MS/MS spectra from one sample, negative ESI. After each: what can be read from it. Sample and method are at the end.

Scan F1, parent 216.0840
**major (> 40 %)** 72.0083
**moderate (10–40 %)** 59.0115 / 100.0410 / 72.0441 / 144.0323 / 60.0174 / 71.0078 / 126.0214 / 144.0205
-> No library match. No confident formula. The spectrum may be mixed. RT = 4.5 min

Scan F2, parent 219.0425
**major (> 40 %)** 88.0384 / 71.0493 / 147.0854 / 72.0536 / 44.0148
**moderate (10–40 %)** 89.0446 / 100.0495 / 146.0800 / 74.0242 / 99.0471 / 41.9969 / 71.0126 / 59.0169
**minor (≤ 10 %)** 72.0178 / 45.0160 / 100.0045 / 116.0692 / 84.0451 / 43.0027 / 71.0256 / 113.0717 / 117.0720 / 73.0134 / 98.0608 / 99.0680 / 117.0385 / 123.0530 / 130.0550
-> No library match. No confident formula. Low-mass fragments fit 100.0045 C3H2NO3-, 84.0451 C4H6NO-, 74.0242 C2H4NO2-. The spectrum may be mixed. RT = 4.4 min

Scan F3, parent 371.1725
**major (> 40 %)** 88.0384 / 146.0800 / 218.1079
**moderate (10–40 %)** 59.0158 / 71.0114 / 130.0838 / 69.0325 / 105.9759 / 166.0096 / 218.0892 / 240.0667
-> Ion formula probably C19H23N4O4-. RT = 4.5 min.
Candidates for C19H24N4O4 [M-H]-, with the chance of each: CC(NC(=O)C1CCCN1C(=O)C(N)Cc1c[nH]c2ccccc12)C(=O)O (0.11) | none of these (0.89)

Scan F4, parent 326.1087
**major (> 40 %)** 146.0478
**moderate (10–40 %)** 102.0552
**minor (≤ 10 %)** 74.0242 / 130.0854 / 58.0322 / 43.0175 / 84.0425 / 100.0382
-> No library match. No confident formula. Low-mass fragments fit 102.0552 C4H8NO2-, 74.0242 C2H4NO2-. RT = 4.5 min

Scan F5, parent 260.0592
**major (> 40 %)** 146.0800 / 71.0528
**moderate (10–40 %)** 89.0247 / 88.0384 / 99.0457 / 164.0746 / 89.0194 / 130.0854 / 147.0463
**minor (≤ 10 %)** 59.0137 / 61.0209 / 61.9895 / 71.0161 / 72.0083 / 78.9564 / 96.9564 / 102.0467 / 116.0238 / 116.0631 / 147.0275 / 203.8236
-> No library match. No confident formula. Low-mass fragments fit 99.0457 C5H7O2-, 89.0247 C3H5O3-, 72.0083 C2H2NO2-, 59.0137 C2H3O2-. RT = 4.5 min

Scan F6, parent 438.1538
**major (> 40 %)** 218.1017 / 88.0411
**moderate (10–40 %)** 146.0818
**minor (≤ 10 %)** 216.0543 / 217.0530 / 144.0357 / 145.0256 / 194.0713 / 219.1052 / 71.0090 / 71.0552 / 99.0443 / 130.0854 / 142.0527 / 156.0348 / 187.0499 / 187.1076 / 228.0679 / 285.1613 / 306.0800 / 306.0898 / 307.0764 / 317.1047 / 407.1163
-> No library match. Formula candidates: C16H28N3O9S-, score 0.11. Low-mass fragments fit 146.0818 C6H12NO3-, 88.0411 C3H6NO2-. RT = 4.5 min

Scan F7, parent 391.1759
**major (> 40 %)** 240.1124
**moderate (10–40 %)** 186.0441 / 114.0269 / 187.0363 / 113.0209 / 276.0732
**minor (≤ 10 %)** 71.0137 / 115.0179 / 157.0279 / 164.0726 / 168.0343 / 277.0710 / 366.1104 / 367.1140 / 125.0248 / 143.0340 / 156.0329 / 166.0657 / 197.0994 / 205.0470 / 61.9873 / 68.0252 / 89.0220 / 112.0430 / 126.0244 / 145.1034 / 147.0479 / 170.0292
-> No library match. No confident formula. Low-mass fragments fit 125.0248 C6H5O3-, 71.0137 C3H3O2-. RT = 4.4 min

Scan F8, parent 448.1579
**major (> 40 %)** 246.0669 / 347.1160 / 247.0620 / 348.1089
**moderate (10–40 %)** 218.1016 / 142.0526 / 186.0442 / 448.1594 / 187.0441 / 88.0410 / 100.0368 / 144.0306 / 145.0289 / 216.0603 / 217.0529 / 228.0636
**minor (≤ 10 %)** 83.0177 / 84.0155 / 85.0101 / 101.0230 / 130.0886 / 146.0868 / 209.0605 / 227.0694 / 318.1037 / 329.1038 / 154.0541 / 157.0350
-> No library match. No confident formula. Low-mass fragments fit 144.0306 C5H6NO4-, 88.0410 C3H6NO2-. RT = 4.5 min

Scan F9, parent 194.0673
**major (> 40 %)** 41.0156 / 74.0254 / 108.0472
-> Ion formula probably C6H12NO6-. Some main peaks are unassigned, so the spectrum may be mixed. RT = 4.5 min

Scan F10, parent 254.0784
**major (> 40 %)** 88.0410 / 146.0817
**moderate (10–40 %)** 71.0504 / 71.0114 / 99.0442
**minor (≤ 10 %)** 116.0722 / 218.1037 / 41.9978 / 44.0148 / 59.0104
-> [M+Cl]- of C9H17NO5, probably pantothenic acid, CC(C)(CO)C(O)C(=O)NCCC(=O)O. Class: Organooxygen compounds. RT = 4.5 min.
Candidates for C9H17NO5 [M+Cl]-, with the chance of each: pantothenic acid, CC(C)(CO)C(O)C(=O)NCCC(=O)O (0.85) | none of these (0.15)

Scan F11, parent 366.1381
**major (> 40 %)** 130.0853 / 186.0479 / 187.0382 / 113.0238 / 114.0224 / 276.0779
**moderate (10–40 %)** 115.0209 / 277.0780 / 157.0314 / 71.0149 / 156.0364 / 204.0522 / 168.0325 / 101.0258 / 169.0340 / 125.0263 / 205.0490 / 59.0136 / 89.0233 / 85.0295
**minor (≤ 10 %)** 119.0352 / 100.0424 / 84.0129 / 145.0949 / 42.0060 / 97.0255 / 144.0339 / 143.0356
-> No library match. No confident formula. Low-mass fragments fit 113.0238 C5H5O3-, 89.0233 C3H5O3-, 85.0295 C4H5O2-, 59.0136 C2H3O2-. RT = 4.4 min

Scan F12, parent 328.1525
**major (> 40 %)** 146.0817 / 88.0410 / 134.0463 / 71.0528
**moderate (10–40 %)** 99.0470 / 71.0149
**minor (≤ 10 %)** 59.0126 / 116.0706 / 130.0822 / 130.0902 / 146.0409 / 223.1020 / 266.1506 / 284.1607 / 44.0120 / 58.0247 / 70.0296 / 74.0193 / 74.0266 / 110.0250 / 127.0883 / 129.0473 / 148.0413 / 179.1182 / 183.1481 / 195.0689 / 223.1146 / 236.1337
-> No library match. No confident formula. Low-mass fragments fit 146.0817 C6H12NO3-, 116.0706 C5H10NO2-, 88.0410 C3H6NO2-. The spectrum may be mixed. RT = 4.5 min

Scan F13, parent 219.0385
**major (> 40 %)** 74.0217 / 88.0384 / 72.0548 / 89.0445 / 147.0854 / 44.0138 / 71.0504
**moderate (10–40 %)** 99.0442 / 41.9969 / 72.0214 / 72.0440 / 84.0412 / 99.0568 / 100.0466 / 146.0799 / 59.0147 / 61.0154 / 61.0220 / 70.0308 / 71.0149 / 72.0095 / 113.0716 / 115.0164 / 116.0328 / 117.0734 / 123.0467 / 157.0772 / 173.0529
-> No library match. No confident formula. Low-mass fragments fit 99.0568 C4H7N2O-, 72.0095 C2H2NO2-, 70.0308 C3H4NO-, 59.0147 C2H3O2-. The spectrum may be mixed. RT = 4.4 min

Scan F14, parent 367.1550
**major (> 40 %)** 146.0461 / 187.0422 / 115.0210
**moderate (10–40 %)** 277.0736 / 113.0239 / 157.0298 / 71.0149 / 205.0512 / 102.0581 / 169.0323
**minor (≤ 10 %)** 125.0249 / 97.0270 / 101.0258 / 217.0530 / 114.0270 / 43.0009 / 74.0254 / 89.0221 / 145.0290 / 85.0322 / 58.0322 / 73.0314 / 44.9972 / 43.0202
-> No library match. No confident formula. Low-mass fragments fit 125.0249 C6H5O3-, 113.0239 C5H5O3-. RT = 4.5 min

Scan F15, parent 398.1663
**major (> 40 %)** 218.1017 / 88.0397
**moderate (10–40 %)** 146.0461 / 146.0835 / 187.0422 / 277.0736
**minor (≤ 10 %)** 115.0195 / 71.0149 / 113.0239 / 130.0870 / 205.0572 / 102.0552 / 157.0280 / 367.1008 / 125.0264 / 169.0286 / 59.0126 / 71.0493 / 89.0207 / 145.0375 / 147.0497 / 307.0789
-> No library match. No confident formula. Precursor loses C6H12O6 to 218.1017. Low-mass fragments fit 113.0239 C5H5O3-, 88.0397 C3H6NO2-. RT = 4.5 min

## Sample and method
Organism or sample type: Homo sapiens
Mass spectrometer: ABI Sciex 6600 TripleTOF
Study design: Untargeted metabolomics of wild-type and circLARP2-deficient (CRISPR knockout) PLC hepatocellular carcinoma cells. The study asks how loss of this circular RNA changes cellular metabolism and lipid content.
Material: Cultured cells
Strain: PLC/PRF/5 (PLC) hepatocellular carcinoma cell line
Genotype: circLARP2 knockout
This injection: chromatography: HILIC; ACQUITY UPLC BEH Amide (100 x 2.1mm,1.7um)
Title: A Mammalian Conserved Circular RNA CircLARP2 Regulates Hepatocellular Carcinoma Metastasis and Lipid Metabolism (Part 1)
